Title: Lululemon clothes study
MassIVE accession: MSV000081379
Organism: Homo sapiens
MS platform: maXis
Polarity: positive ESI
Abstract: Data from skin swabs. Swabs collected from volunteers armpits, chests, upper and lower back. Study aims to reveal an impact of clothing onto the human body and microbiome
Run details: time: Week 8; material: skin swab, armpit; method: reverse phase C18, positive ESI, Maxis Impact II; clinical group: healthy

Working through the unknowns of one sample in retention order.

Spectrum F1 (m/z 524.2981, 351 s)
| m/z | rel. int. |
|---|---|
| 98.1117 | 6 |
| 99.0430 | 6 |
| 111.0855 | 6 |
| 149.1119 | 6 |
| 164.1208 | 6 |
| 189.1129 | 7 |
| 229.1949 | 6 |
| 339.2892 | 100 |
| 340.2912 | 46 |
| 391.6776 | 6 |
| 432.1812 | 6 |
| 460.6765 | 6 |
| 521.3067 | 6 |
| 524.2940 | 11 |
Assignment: Best ion formula, uncertain: C24H47NO9P+. Class: Glycerophospholipids. (p = 0.81).
Peak assignments: 99.0430 C5H7O2+; 189.1129 C9H17O4+; 229.1949 C17H25+; 339.2892 C21H39O3+; 524.2940 C24H47NO9P+ precursor

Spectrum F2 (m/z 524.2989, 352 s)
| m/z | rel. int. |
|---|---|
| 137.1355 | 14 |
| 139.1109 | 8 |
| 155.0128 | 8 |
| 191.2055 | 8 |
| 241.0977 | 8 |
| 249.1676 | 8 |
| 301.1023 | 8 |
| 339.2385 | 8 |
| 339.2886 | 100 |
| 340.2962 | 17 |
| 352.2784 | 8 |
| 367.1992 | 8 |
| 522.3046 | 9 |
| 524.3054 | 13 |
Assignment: Best ion formula, uncertain: C24H47NO9P+. Class: Glycerophospholipids. (p = 0.75).
Peak assignments: 139.1109 C9H15O+; 241.0977 C12H18O3P+; 249.1676 C12H25O5+; 301.1023 C10H22O8P+; 339.2886 C21H39O3+

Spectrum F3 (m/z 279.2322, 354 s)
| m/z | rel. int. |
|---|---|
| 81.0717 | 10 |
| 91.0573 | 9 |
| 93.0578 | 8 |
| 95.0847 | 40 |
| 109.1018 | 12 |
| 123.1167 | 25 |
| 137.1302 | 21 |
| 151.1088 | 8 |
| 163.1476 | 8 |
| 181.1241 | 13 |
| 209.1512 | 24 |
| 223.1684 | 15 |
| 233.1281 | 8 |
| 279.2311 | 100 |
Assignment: Ion formula C18H31O2+; adduct and structure open.

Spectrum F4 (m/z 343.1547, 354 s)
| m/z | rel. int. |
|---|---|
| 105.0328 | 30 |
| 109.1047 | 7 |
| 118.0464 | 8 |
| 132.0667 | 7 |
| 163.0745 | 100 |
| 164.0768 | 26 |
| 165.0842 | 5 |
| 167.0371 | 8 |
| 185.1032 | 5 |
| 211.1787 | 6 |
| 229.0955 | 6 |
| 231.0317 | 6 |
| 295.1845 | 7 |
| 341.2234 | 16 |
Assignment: Tentatively Di(propylene glycol) dibenzoate, CC(COCC(C)OC(=O)c1ccccc1)OC(=O)c1ccccc1 (C20H22O5, [M+H]+). Class: Benzene and substituted derivatives. (p = 0.60).
Chance of each structure for C20H22O5 [M+H]+: 0.60 Di(propylene glycol) dibenzoate, CC(COCC(C)OC(=O)c1ccccc1)OC(=O)c1ccccc1; 0.08 2-(2-benzoyloxypropoxy)propyl benzoate, CC(COC(=O)c1ccccc1)OCC(C)OC(=O)c1ccccc1; 0.06 3-(3-benzoyloxypropoxy)propyl benzoate, O=C(OCCCOCCCOC(=O)c1ccccc1)c1ccccc1; 0.26 something else
Peak assignments: 105.0328 C7H5O+; 163.0745 C10H11O2+

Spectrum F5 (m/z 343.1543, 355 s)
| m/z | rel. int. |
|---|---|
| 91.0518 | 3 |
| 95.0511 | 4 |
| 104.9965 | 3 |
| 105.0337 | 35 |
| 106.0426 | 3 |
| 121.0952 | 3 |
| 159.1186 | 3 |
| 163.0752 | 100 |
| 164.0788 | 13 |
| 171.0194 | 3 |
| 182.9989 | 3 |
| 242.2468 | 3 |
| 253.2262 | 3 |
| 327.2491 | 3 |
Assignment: Tentatively Di(propylene glycol) dibenzoate, CC(COCC(C)OC(=O)c1ccccc1)OC(=O)c1ccccc1 (C20H22O5, [M+H]+). Class: Benzene and substituted derivatives. (p = 0.58).
Chance of each structure for C20H22O5 [M+H]+: 0.58 Di(propylene glycol) dibenzoate, CC(COCC(C)OC(=O)c1ccccc1)OC(=O)c1ccccc1; 0.11 2-(2-benzoyloxypropoxy)propyl benzoate, CC(COC(=O)c1ccccc1)OCC(C)OC(=O)c1ccccc1; 0.10 3-(3-benzoyloxypropoxy)propyl benzoate, O=C(OCCCOCCCOC(=O)c1ccccc1)c1ccccc1; 0.09 2-(1-benzoyloxypropan-2-yloxy)propyl benzoate, CC(COC(=O)c1ccccc1)OC(C)COC(=O)c1ccccc1; 0.12 something else
Peak assignments: 105.0337 C7H5O+; 163.0752 C10H11O2+

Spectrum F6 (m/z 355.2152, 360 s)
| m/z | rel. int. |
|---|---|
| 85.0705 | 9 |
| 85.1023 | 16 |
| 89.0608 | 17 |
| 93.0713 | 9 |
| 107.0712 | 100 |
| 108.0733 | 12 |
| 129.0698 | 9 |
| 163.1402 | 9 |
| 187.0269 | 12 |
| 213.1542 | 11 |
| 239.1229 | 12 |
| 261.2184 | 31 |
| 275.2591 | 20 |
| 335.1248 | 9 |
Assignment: Tentatively 2-(2-dodecoxyethoxy)ethyl hydrogen sulfate, CCCCCCCCCCCCOCCOCCOS(=O)(=O)O or a related isomer (C16H34O6S, [M+H]+). Class: Organic sulfuric acids and derivatives. A better scan would help confirm this. (p = 0.70).
Chance of each structure for C16H34O6S [M+H]+: 0.70 2-(2-dodecoxyethoxy)ethyl hydrogen sulfate, CCCCCCCCCCCCOCCOCCOS(=O)(=O)O; 0.30 something else
Peak assignments: 85.1023 C6H13+; 89.0608 C4H9O2+; 93.0713 C7H9+; 107.0712 C4H11O3+; 129.0698 C10H9+; 187.0269 C4H11O6S+; 275.2591 C16H35O3+ (SO3 lost)

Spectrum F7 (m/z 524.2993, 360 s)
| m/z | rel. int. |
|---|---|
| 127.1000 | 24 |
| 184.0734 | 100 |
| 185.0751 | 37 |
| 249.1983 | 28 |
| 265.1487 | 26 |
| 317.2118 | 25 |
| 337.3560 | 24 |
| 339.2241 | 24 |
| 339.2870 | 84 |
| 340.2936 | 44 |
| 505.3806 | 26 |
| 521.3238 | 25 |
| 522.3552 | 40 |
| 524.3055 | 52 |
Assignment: No annotation.

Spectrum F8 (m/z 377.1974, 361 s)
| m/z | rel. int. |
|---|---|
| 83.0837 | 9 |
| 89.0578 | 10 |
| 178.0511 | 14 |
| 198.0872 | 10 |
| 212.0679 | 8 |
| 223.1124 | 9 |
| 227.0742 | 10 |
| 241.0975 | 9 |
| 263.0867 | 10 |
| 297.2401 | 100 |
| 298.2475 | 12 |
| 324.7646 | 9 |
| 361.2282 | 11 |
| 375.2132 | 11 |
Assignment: Likely formula C16H34O6S ([M+Na]+, ion C16H34NaO6S+). A better scan would help confirm this. (p = 0.77).
Chance of each structure for C16H34O6S [M+Na]+: 0.33 2-(2-dodecoxyethoxy)ethyl hydrogen sulfate, CCCCCCCCCCCCOCCOCCOS(=O)(=O)O; 0.67 something else
Peak assignments: 83.0837 C6H11+; 297.2401 C16H34NaO3+ (SO3 lost)

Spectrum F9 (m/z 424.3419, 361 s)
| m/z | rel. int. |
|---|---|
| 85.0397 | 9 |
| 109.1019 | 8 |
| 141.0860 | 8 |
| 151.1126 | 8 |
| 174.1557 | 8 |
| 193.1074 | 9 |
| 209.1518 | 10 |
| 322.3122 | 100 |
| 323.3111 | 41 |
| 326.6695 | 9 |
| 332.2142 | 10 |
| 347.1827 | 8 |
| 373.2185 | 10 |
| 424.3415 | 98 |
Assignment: Best ion formula, uncertain: C25H46NO4+. (p = 0.58).
Peak assignments: 109.1019 C8H13+; 151.1126 C10H15O+; 209.1518 C13H21O2+; 322.3122 C21H40NO+; 424.3415 C25H46NO4+ precursor

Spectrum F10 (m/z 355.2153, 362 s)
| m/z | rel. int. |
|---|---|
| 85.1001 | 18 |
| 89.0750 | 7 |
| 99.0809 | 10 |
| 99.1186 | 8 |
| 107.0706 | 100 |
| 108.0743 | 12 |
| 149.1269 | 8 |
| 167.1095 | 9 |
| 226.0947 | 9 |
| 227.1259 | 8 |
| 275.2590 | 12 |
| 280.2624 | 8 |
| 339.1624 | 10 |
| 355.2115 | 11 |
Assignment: [M+H]+ of C16H34O6S; probably 2-(2-dodecoxyethoxy)ethyl hydrogen sulfate, CCCCCCCCCCCCOCCOCCOS(=O)(=O)O or a near isomer. A better scan would help confirm this. (p = 0.70).
Chance of each structure for C16H34O6S [M+H]+: 0.70 2-(2-dodecoxyethoxy)ethyl hydrogen sulfate, CCCCCCCCCCCCOCCOCCOS(=O)(=O)O; 0.30 something else
Peak assignments: 85.1001 C6H13+; 99.0809 C6H11O+; 99.1186 C7H15+; 107.0706 C4H11O3+; 275.2590 C16H35O3+ (SO3 lost); 355.2115 C16H35O6S+ precursor

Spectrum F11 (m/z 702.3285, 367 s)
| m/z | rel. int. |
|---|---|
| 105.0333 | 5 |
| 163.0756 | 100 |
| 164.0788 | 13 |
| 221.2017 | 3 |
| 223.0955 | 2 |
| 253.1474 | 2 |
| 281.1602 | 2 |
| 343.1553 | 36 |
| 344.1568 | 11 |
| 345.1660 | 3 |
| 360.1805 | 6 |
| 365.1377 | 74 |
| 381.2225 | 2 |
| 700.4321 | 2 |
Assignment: Best ion formula, uncertain: C40H48NO10+. This ion alone may not settle the call. (p = 0.78).
Peak assignments: 105.0333 C7H5O+; 163.0756 C10H11O2+; 343.1553 C20H23O5+; 360.1805 C20H26NO5+; 365.1377 C22H21O5+

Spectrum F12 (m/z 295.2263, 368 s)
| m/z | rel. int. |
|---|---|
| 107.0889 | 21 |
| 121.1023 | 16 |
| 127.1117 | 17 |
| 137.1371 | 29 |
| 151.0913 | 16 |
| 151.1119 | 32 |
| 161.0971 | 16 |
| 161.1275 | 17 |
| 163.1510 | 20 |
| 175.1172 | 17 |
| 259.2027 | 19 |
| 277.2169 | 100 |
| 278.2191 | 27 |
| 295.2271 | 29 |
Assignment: Ion formula C18H31O3+; adduct and structure open. Much of the strong signal is not assigned to this ion.

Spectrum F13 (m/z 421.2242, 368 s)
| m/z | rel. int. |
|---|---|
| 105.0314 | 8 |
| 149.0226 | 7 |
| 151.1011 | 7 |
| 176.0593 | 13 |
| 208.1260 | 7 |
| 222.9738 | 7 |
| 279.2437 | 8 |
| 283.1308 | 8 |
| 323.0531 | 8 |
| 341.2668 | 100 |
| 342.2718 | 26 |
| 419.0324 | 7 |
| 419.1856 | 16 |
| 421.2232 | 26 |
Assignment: Likely formula C18H38O7S ([M+Na]+, ion C18H38NaO7S+). Class: Organic sulfuric acids and derivatives. A better scan would help confirm this. (p = 0.89).
Chance of each structure for C18H38O7S [M+Na]+: 0.37 2-[2-(2-dodecoxyethoxy)ethoxy]ethyl hydrogen sulfate, CCCCCCCCCCCCOCCOCCOCCOS(=O)(=O)O; 0.63 something else
Peak assignments: 341.2668 C18H38NaO4+ (SO3 lost); 421.2232 C18H38NaO7S+ precursor

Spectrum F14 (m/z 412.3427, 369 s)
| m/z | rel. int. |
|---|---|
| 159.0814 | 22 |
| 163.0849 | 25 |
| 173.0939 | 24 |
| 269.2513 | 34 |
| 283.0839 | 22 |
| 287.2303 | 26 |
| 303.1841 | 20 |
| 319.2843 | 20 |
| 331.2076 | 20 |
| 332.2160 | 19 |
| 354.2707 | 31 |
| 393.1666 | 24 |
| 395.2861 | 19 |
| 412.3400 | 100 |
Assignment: Ion formula C24H46NO4+; adduct and structure open. A better scan would help confirm this. Much of the strong signal is not assigned to this ion.

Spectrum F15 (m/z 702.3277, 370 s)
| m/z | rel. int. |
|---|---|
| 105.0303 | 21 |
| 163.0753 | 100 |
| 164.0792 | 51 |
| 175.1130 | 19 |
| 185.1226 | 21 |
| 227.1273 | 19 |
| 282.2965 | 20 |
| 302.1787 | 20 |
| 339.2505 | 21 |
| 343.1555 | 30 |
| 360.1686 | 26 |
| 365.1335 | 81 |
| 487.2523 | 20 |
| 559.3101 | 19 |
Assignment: Best ion formula, uncertain: C40H48NO10+. This ion alone may not settle the call. (p = 0.67).
Peak assignments: 163.0753 C10H11O2+; 175.1130 C12H15O+; 227.1273 C12H19O4+; 302.1787 C18H24NO3+; 339.2505 C20H35O4+; 343.1555 C20H23O5+; 360.1686 C16H26NO8+; 365.1335 C29H17+; 559.3101 C35H43O6+

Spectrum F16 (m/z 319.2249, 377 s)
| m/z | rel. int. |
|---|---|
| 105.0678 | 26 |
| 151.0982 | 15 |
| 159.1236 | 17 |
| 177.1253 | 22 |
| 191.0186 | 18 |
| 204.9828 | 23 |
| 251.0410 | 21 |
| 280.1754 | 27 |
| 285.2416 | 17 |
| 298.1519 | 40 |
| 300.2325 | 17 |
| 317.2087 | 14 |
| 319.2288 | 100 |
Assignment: Best ion formula, uncertain: C20H31O3+. A better scan would help confirm this. Much of the strong signal is not assigned to this ion.

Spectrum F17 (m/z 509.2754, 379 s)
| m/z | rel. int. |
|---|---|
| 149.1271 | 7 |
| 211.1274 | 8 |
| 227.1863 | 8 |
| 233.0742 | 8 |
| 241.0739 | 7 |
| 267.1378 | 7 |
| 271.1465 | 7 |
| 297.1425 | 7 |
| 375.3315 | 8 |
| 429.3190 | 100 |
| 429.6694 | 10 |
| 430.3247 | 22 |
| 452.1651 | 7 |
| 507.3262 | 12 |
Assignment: Tentatively C12-alkyl-5-ethoxy-sulfate, CCCCCCCCCCCCOCCOCCOCCOCCOCCOS(=O)(=O)O or a related isomer (C22H46O9S, [M+Na]+). This ion alone may not settle the call. (p = 0.70).
Peak assignments: 241.0739 C8H17O6S+; 429.3190 C22H46NaO6+ (SO3 lost)

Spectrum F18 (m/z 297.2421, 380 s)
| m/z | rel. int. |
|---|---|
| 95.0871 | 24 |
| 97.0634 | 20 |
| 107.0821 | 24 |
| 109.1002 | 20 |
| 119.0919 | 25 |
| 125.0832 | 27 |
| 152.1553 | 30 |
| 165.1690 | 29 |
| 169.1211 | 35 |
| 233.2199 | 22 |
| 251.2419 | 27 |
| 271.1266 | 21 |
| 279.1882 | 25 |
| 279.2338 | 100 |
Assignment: Ion formula C18H33O3+; adduct and structure open.

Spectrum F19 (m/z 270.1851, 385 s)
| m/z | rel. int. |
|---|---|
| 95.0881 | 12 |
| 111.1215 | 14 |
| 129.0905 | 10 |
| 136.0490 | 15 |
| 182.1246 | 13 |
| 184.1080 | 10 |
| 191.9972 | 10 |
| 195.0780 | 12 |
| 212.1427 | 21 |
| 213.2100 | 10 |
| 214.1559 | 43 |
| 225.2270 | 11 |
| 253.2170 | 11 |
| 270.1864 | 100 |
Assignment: Ion formula C18H24NO+; adduct and structure open. A better scan would help confirm this.

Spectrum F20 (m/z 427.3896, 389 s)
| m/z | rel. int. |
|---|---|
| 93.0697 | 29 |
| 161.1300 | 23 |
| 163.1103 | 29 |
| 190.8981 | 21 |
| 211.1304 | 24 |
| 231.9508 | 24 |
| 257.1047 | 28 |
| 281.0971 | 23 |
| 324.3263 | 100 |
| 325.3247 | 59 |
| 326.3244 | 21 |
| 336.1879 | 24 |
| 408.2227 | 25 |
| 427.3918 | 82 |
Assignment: Ion formula C25H51N2O3+; adduct and structure open. A better scan would help confirm this.

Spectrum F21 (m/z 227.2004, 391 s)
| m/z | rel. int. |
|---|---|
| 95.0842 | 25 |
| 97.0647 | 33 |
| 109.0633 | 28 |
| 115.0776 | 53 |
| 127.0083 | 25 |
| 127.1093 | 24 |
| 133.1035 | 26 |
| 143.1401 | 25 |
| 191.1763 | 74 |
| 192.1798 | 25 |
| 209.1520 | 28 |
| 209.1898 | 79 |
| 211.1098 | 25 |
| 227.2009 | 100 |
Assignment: Ion formula C14H27O2+; adduct and structure open. Much of the strong signal is not assigned to this ion.

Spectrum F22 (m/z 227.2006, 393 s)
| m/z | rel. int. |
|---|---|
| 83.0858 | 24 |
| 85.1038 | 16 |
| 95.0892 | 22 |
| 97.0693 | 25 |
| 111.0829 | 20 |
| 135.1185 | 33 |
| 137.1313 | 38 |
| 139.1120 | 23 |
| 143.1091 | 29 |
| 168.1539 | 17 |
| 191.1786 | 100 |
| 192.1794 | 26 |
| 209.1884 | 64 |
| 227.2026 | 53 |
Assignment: Ion formula C14H27O2+; adduct and structure open.

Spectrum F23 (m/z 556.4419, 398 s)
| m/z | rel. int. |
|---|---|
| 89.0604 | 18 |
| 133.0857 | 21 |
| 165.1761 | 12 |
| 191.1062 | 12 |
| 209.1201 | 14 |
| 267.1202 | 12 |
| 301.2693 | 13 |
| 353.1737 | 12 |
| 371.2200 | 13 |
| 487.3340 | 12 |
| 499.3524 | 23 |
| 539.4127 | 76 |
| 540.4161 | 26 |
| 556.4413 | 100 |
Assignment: Ion formula C28H62NO9+; adduct and structure open. A better scan would help confirm this.

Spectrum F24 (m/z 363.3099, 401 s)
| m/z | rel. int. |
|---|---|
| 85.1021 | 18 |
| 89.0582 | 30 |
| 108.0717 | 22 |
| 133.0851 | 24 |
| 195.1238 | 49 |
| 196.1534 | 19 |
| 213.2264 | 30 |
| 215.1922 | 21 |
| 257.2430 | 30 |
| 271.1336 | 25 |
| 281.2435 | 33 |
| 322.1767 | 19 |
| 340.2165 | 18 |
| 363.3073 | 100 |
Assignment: Tentatively 3,6,9,12-Tetraoxatetracosan-1-ol, CCCCCCCCCCCCOCCOCCOCCOCCO or a related isomer (C20H42O5, [M+H]+). Much of the strong signal is not assigned to this ion.

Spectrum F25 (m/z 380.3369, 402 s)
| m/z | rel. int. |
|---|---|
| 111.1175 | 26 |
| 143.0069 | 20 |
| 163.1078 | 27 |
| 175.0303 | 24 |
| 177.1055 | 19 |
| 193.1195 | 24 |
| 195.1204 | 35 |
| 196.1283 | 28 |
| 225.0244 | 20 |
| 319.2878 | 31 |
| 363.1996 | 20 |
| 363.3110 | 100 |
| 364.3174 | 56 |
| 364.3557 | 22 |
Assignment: Tentatively 3,6,9,12-Tetraoxatetracosan-1-ol, CCCCCCCCCCCCOCCOCCOCCOCCO or a related isomer (C20H42O5, [M+NH4]+). Much of the strong signal is not assigned to this ion.

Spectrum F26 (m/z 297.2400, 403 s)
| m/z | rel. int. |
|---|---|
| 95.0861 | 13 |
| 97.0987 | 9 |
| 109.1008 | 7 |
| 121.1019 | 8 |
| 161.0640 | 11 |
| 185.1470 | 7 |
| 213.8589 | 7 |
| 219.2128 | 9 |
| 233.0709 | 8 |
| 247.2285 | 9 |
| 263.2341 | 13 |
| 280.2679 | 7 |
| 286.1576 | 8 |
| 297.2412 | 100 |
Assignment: Best ion formula, uncertain: C16H34NaO3+. This ion alone may not settle the call.

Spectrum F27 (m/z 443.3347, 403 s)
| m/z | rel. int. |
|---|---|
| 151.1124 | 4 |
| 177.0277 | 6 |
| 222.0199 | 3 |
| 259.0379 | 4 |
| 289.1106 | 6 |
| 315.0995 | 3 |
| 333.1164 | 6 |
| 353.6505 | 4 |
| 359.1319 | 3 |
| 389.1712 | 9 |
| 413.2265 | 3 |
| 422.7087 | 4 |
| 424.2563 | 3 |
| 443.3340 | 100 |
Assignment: Best ion formula, uncertain: C23H48NaO6+. This ion alone may not settle the call.

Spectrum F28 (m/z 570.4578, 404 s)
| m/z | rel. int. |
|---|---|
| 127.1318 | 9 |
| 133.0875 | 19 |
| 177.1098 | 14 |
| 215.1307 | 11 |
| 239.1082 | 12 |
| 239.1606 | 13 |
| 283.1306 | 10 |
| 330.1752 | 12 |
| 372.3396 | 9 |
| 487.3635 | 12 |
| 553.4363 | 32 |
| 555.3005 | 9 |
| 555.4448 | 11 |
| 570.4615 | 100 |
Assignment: Ion formula C29H64NO9+; adduct and structure open. A better scan would help confirm this.

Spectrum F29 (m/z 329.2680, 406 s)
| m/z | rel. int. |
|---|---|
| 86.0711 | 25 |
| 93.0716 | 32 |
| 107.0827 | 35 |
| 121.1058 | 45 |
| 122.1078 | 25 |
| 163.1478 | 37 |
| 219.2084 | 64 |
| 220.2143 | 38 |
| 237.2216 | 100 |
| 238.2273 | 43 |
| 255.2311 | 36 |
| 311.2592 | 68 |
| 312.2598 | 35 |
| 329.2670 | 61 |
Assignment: Likely the lipid MG 16:1 (C19H36O4, [M+H]+). (p = 0.73).
Peak assignments: 93.0716 C7H9+; 163.1478 C12H19+; 219.2084 C16H27+; 237.2216 C16H29O+ (C3H8O3 lost); 255.2311 C16H31O2+ (C3H6O2 lost); 311.2592 C19H35O3+ (H2O lost); 329.2670 C19H37O4+ precursor
